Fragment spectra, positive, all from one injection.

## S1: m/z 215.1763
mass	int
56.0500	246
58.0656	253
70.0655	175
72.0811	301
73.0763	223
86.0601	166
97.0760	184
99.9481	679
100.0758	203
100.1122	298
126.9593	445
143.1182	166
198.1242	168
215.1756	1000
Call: Low-mass fragments fit 143.1182 C7H15N2O+, 100.1122 C6H14N+, 100.0758 C5H10NO+, 97.0760 C5H9N2+, 86.0601 C4H8NO+, 73.0763 C3H9N2+, 72.0811 C4H10N+, 70.0655 C4H8N+, 58.0656 C3H8N+, 56.0500 C3H6N+. Often a marker: 70.0655 (proline immonium); isomers are possible. No formula scored well. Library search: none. Retention time: 0.2 min.

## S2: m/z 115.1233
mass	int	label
56.0500	537	C3H6N+ (C3H9N lost)
58.0656	147	C3H8N+ (C3H7N lost)
59.0609	206	C2H7N2+ (C4H8 lost)
69.0702	77	C5H9+ (CH6N2 lost)
70.0654	292	C4H8N+ (C2H7N lost)
72.0811	221	C4H10N+ (C2H5N lost)
73.0763	166	C3H9N2+ (C3H6 lost)
74.0603	160
84.0809	80	C5H10N+ (CH5N lost)
88.0758	185
97.0761	298
98.0601	84
98.0965	230	C6H12N+ (NH3 lost)
115.1232	1000	precursor
Call: Ion C6H15N2+, likely [M+H]+ of C6H14N2; structure open. Retention time: 0.1 min.

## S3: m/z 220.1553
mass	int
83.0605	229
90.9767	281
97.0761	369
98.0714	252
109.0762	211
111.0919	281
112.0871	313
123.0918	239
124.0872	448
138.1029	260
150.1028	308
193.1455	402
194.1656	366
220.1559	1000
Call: Mass differences fit HCN to 193.1455. Formula candidates: C11H18N5+ (89% of fragment height). If C11H18N5+: fragment formulas: 193.1455 C10H17N4+, 150.1028 C8H12N3+, 138.1029 C7H12N3+, 124.0872 C6H10N3+, 123.0918 C7H11N2+, 112.0871 C5H10N3+, 111.0919 C6H11N2+, 109.0762 C6H9N2+, 98.0714 C4H8N3+, 97.0761 C5H9N2+, 83.0605 C4H7N2+. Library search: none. Retention time: 0.3 min.

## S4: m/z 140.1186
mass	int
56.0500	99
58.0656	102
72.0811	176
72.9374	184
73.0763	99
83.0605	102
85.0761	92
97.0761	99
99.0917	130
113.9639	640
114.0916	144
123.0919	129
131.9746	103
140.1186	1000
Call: Ion formula probably C7H14N3+. Retention time: 0.2 min.

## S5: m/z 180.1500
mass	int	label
56.0500	109	C3H6N+
83.0605	99	C4H7N2+ (C6H11N lost)
97.0761	140	C5H9N2+ (C5H9N lost)
109.0762	111	C6H9N2+ (C4H9N lost)
111.0918	157	C6H11N2+ (C4H7N lost)
111.9685	117
112.9670	99
123.0919	124	C7H11N2+ (C3H7N lost)
124.0872	99	C6H10N3+ (C4H8 lost)
125.1076	97	C7H13N2+ (C3H5N lost)
137.1077	100	C8H13N2+ (C2H5N lost)
154.1340	173	C8H16N3+ (C2H2 lost)
164.1184	105	C9H14N3+ (CH4 lost)
180.1498	1000	precursor
Call: Ion formula probably C10H18N3+. This spectrum alone may not be enough to confirm it. Retention time: 0.1 min.

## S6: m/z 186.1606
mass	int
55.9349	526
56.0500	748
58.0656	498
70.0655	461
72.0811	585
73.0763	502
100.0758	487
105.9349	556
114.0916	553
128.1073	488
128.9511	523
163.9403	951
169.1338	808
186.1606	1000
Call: Mass differences fit NH3 to 169.1338. Low-mass fragments fit 169.1338 C9H17N2O+, 128.1073 C7H14NO+, 114.0916 C6H12NO+, 100.0758 C5H10NO+, 73.0763 C3H9N2+, 72.0811 C4H10N+, 70.0655 C4H8N+, 58.0656 C3H8N+, 56.0500 C3H6N+. Often a marker: 70.0655 (proline immonium); isomers are possible. No formula scored well. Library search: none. Retention time: 0.1 min.

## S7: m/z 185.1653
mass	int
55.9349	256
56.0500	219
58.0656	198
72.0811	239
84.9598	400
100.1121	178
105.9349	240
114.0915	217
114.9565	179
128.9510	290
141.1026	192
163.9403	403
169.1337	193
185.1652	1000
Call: Low-mass fragments fit 169.1337 C9H17N2O+, 141.1026 C7H13N2O+, 114.0915 C6H12NO+, 100.1121 C6H14N+, 72.0811 C4H10N+, 58.0656 C3H8N+, 56.0500 C3H6N+. No formula scored well. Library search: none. Retention time: 0.3 min.

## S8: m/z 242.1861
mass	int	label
56.0500	309	C3H6N+
58.0656	324	C3H8N+
59.0608	212	C2H7N2+
70.0654	281	C4H8N+
72.0811	469	C4H10N+
73.0763	306	C3H9N2+
97.0762	241	C5H9N2+
98.0966	214	C6H12N+
100.0758	251	C5H10NO+
100.1122	607	C6H14N+
114.0916	271	C6H12NO+
126.1282	226	C8H16N+
169.1702	371	C10H21N2+ (C2H3NO2 lost)
242.1862	1000	precursor
Call: Ion formula probably C12H24N3O2+. This spectrum alone may not be enough to confirm it. Retention time: 0.2 min.

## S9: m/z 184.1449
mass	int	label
56.0500	149	C3H6N+
58.0656	135	C3H8N+
72.0811	141	C4H10N+
84.9598	212
97.0761	189	C5H9N2+ (C4H9NO lost)
100.1121	168	C6H14N+ (C3H4N2O lost)
111.0918	145	C6H11N2+ (C3H7NO lost)
113.9639	225
114.0916	133	C6H12NO+ (C3H6N2 lost)
117.9799	129
125.1076	147	C7H13N2+ (C2H5NO lost)
139.1234	126	C8H15N2+ (CH3NO lost)
167.1180	156	C9H15N2O+ (NH3 lost)
184.1449	1000	precursor
Call: Ion formula probably C9H18N3O+. Another ion of the same compound would help confirm this. Retention time: 0.3 min.

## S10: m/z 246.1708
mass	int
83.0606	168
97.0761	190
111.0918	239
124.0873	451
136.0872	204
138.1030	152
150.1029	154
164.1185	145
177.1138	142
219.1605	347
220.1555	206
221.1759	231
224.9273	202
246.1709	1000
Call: Mass differences fit HCN to 219.1605. Low-mass fragments fit 164.1185 C9H14N3+, 150.1029 C8H12N3+, 138.1030 C7H12N3+, 136.0872 C7H10N3+, 124.0873 C6H10N3+, 111.0918 C6H11N2+, 97.0761 C5H9N2+, 83.0606 C4H7N2+. Formula candidates: C13H20N5+ (85% of fragment height). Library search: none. Retention time: 0.3 min.

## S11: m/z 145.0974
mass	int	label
56.0500	236	C3H6N+ (C3H7NO2 lost)
58.0656	193	C3H8N+ (C3H5NO2 lost)
72.0811	309	C4H10N+ (C2H3NO2 lost)
86.0601	251	C4H8NO+ (C2H5NO lost)
86.0965	220	C5H12N+ (CHNO2 lost)
100.0757	222	C5H10NO+ (CH3NO lost)
100.1121	750
103.0867	453	C4H11N2O+ (C2H2O lost)
127.0869	194	C6H11N2O+ (H2O lost)
127.1233	191
128.0709	182	C6H10NO2+ (NH3 lost)
128.1072	269
128.1436	210
145.0974	1000	precursor
Call: Ion C6H13N2O2+, likely [M+H]+ of C6H12N2O2; structure open. Retention time: 0.3 min.

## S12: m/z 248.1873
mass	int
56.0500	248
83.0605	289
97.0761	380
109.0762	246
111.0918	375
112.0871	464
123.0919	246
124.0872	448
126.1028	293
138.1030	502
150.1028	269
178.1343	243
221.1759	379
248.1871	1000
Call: Mass differences fit HCN to 221.1759. Formula candidates: C13H22N5+ (96% of fragment height). If right, neutral C13H21N5, [M+H]+. If C13H22N5+: peaks explained: 221.1759 C12H21N4+, 178.1343 C10H16N3+, 150.1028 C8H12N3+, 138.1030 C7H12N3+, 126.1028 C6H12N3+, 124.0872 C6H10N3+, 123.0919 C7H11N2+, 112.0871 C5H10N3+, 111.0918 C6H11N2+, 109.0762 C6H9N2+, 97.0761 C5H9N2+, 83.0605 C4H7N2+, 56.0500 C3H6N+. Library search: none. Retention time: 0.1 min.

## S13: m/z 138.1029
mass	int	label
56.0500	38	C3H6N+ (C4H6N2 lost)
71.0607	75	C3H7N2+ (C4H5N lost)
79.0214	96
81.0448	26	C4H5N2+ (C3H7N lost)
83.0605	86	C4H7N2+ (C3H5N lost)
95.0604	28	C5H7N2+ (C2H5N lost)
97.0761	68	C5H9N2+ (C2H3N lost)
110.0714	86	C5H8N3+ (C2H4 lost)
111.0918	81	C6H11N2+ (HCN lost)
111.9684	27
121.0763	24	C7H9N2+ (NH3 lost)
122.0715	47	C6H8N3+ (CH4 lost)
122.0967	27
138.1029	1000	precursor
Call: Ion formula probably C7H12N3+. Another ion of the same compound would help confirm this. Retention time: 0.3 min.

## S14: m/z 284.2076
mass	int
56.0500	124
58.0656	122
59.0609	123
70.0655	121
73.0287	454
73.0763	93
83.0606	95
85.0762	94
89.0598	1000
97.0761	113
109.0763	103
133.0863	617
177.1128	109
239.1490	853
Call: Mass differences fit C2H7N to 239.1490. Low-mass fragments fit 109.0763 C6H9N2+, 97.0761 C5H9N2+, 85.0762 C4H9N2+, 83.0606 C4H7N2+, 73.0763 C3H9N2+, 73.0287 C3H5O2+, 70.0655 C4H8N+, 59.0609 C2H7N2+, 58.0656 C3H8N+, 56.0500 C3H6N+. No formula scored well. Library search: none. Retention time: 0.2 min.

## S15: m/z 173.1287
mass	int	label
56.0500	126	C3H6N+
58.0656	120	C3H8N+
70.0655	110	C4H8N+
72.0811	116	C4H10N+
86.0602	121	C4H8NO+ (C4H9NO lost)
87.0441	166	C4H7O2+ (C4H10N2 lost)
100.0758	156	C5H10NO+ (C3H7NO lost)
100.1122	323	C6H14N+ (C2H3NO2 lost)
114.0915	142	C6H12NO+ (C2H5NO lost)
115.0869	123	C5H11N2O+ (C3H6O lost)
128.1437	211
155.1181	180	C8H15N2O+ (H2O lost)
157.0972	95	C7H13N2O2+ (CH4 lost)
173.1288	1000	precursor
Call: Ion C8H17N2O2+, likely [M+H]+ of C8H16N2O2; structure open. Retention time: 0.3 min.
Possible structures for C8H16N2O2 [M+H]+ (probability): CC(=O)C(=O)NCCCCCN (in silico), p=0.11; N-(4-acetamidobutyl)acetamide, CC(=O)NCCCCNC(C)=O, p=0.05; none of these, p=0.84

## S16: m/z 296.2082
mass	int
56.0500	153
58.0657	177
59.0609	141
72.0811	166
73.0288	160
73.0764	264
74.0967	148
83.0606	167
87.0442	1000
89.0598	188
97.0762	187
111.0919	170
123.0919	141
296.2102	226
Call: Low-mass fragments fit 123.0919 C7H11N2+, 111.0919 C6H11N2+, 97.0762 C5H9N2+, 89.0598 C4H9O2+, 87.0442 C4H7O2+, 83.0606 C4H7N2+, 74.0967 C4H12N+, 73.0764 C3H9N2+, 73.0288 C3H5O2+, 72.0811 C4H10N+, 59.0609 C2H7N2+, 58.0657 C3H8N+, 56.0500 C3H6N+. Often a marker: 89.0598 (polyethylene glycol unit); isomers are possible. No formula scored well. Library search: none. Retention time: 0.2 min.

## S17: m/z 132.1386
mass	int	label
55.0547	139	C4H7+ (C3H11NO lost)
56.0500	163	C3H6N+ (C4H12O lost)
58.0656	410	C3H8N+ (C4H10O lost)
69.0702	156	C5H9+ (C2H9NO lost)
72.0811	592	C4H10N+ (C3H8O lost)
72.9374	191
86.0965	183	C5H12N+ (C2H6O lost)
89.0710	324
90.0914	188	C4H12NO+ (C3H6 lost)
113.9639	200
114.0916	314
114.1279	1000	C7H16N+ (H2O lost)
116.1072	149	C6H14NO+ (CH4 lost)
132.1386	993	precursor
Call: Ion C7H18NO+, likely [M+H]+ of C7H17NO; structure open. Retention time: 0.1 min.

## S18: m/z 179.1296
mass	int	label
56.0500	156	C3H6N+
58.0656	149	C3H8N+
83.0605	264	C4H7N2+ (C5H8N2 lost)
97.0761	316	C5H9N2+ (C4H6N2 lost)
109.0762	239	C6H9N2+ (C3H6N2 lost)
110.0714	167	C5H8N3+ (C4H7N lost)
111.0918	257	C6H11N2+ (C3H4N2 lost)
111.9685	164
123.0919	196	C7H11N2+ (C2H4N2 lost)
124.0872	182	C6H10N3+ (C3H5N lost)
138.1030	175	C7H12N3+ (C2H3N lost)
152.1184	546	C8H14N3+ (HCN lost)
162.1026	173	C9H12N3+ (NH3 lost)
179.1295	1000	precursor
Call: Ion formula probably C9H15N4+. Retention time: 0.0 min.

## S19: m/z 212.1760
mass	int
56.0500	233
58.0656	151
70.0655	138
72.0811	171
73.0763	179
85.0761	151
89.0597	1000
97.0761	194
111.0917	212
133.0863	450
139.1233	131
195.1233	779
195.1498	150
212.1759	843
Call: Mass differences fit NH3 to 195.1498. Low-mass fragments fit 139.1233 C8H15N2+, 111.0917 C6H11N2+, 97.0761 C5H9N2+, 85.0761 C4H9N2+, 73.0763 C3H9N2+, 72.0811 C4H10N+, 70.0655 C4H8N+, 58.0656 C3H8N+, 56.0500 C3H6N+. No formula scored well. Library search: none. Retention time: 0.2 min.

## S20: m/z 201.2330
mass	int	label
72.0811	45	C4H10N+
115.9795	52
128.1436	1000	C8H18N+ (C4H11N lost)
129.1470	122
131.9746	135
159.9691	54
Call: Ion formula probably C12H29N2+. Retention time: 0.3 min.

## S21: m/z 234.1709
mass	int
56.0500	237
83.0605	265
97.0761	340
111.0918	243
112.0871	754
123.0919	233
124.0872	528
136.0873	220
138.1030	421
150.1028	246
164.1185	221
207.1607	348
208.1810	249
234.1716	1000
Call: Mass differences fit HCN to 207.1607. Low-mass fragments fit 164.1185 C9H14N3+, 150.1028 C8H12N3+, 138.1030 C7H12N3+, 136.0873 C7H10N3+, 124.0872 C6H10N3+, 123.0919 C7H11N2+, 112.0871 C5H10N3+, 111.0918 C6H11N2+, 97.0761 C5H9N2+, 83.0605 C4H7N2+, 56.0500 C3H6N+. Formula candidates: C12H20N5+ (95% of fragment height). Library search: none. Retention time: 0.1 min.

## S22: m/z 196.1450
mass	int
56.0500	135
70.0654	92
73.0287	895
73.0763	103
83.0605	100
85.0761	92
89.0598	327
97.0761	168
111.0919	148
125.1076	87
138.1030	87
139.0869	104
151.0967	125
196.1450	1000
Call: Ion formula probably C10H18N3O+. This spectrum alone may not be enough to confirm it. Retention time: 0.2 min.

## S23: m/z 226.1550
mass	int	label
56.0500	263	C3H6N+
58.0656	174	C3H8N+
59.0609	136	C2H7N2+
70.0655	148	C4H8N+
73.0763	200	C3H9N2+
83.0605	167	C4H7N2+
85.0761	137	C4H9N2+
90.9767	150
97.0761	253	C5H9N2+
100.0758	128	C5H10NO+
111.0918	187	C6H11N2+
139.0869	132	C7H11N2O+ (C4H9NO lost)
168.1135	131	C8H14N3O+ (C3H6O lost)
226.1551	1000	precursor
Call: Ion formula probably C11H20N3O2+. This spectrum alone may not be enough to confirm it. Retention time: 0.2 min.

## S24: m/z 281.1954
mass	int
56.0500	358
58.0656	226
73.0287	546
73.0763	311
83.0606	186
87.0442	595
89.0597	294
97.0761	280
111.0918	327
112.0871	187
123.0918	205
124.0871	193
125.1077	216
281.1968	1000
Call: Low-mass fragments fit 125.1077 C7H13N2+, 124.0871 C6H10N3+, 123.0918 C7H11N2+, 112.0871 C5H10N3+, 111.0918 C6H11N2+, 97.0761 C5H9N2+, 89.0597 C4H9O2+, 83.0606 C4H7N2+, 73.0763 C3H9N2+, 73.0287 C3H5O2+, 58.0656 C3H8N+, 56.0500 C3H6N+. Often a marker: 89.0597 (polyethylene glycol unit); isomers are possible. No formula scored well. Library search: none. Retention time: 0.2 min.

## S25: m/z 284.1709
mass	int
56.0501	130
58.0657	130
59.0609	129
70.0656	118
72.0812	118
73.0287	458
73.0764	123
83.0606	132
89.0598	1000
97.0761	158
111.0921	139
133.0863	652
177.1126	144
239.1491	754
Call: Mass differences fit CH3NO to 239.1491. Low-mass fragments fit 133.0863 C6H13O3+, 111.0921 C6H11N2+, 97.0761 C5H9N2+, 89.0598 C4H9O2+, 83.0606 C4H7N2+, 73.0764 C3H9N2+, 73.0287 C3H5O2+, 72.0812 C4H10N+, 70.0656 C4H8N+, 59.0609 C2H7N2+, 58.0657 C3H8N+, 56.0501 C3H6N+. Often a marker: 133.0863 (polyethylene glycol unit), 89.0598 (polyethylene glycol unit); isomers are possible. Formula candidates: C11H26NO7+ (62% of fragment height). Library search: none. Retention time: 0.2 min.

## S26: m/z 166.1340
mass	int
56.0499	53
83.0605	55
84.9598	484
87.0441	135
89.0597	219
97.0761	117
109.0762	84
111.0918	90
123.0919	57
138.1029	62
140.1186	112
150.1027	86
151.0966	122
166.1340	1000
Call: Ion formula C9H16N3+; adduct and structure open. This scan alone may not settle the call. Retention time: 0.2 min.

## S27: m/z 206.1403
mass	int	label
73.0287	613
83.0605	371	C4H7N2+
97.0761	400	C5H9N2+
110.0715	264	C5H8N3+ (C5H8N2 lost)
111.0919	294	C6H11N2+ (C4H5N3 lost)
124.0873	375	C6H10N3+ (C4H6N2 lost)
125.1076	254	C7H13N2+ (C3H3N3 lost)
136.0873	262	C7H10N3+ (C3H6N2 lost)
137.1078	241	C8H13N2+ (C2H3N3 lost)
138.1031	385	C7H12N3+ (C3H4N2 lost)
150.1028	252	C8H12N3+ (C2H4N2 lost)
179.1294	292	C9H15N4+ (HCN lost)
180.1497	537
206.1402	1000	precursor
Call: Ion formula probably C10H16N5+. This spectrum alone may not be enough to confirm it. Retention time: 0.3 min.

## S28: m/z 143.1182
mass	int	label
56.0500	177	C3H6N+ (C4H9NO lost)
58.0656	115	C3H8N+ (C4H7NO lost)
70.0654	131	C4H8N+ (C3H7NO lost)
72.0811	237	C4H10N+ (C3H5NO lost)
73.0763	126	C3H9N2+ (C4H6O lost)
84.9598	396
85.0761	96	C4H9N2+ (C3H6O lost)
86.0601	123	C4H8NO+ (C3H7N lost)
98.0965	96	C6H12N+ (CH3NO lost)
100.0757	83	C5H10NO+ (C2H5N lost)
100.1121	114	C6H14N+ (HNCO lost)
125.1076	153	C7H13N2+ (H2O lost)
127.0868	105	C6H11N2O+ (CH4 lost)
143.1182	1000	precursor
Call: Ion C7H15N2O+, likely [M+H]+ of C7H14N2O; structure open. Retention time: 0.3 min.

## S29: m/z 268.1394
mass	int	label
56.0500	74
58.0657	81
59.0609	63
73.0287	1000	C3H5O2+
73.0763	75
74.0966	59
83.0606	57
85.0762	55
89.0598	208	C4H9O2+
97.0762	66
111.0919	68
133.0862	109	C6H13O3+
195.1233	275	C8H19O5+ (C2H3NO2 lost)
223.1178	106	C9H19O6+ (CH3NO lost)
Call: Ion C10H22NO7+, likely [M+NH4]+ of C10H18O7; structure open. Retention time: 0.2 min.
Possible structures for C10H18O7 [M+NH4]+ (probability): 2-[2-[2-(2-formyloxyethoxy)ethoxy]ethoxy]ethyl formate, O=COCCOCCOCCOCCOC=O, p=0.37; O=CC(=O)OCCOCCOCCOCCO (in silico), p=0.06; none of these, p=0.57

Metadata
Mass spectrometer: Q Exactive
Study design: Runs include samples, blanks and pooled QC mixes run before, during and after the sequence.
Method: start of sequence
Run type: pooled QC
Project: Laboratory UC Berkeley Metabolomics
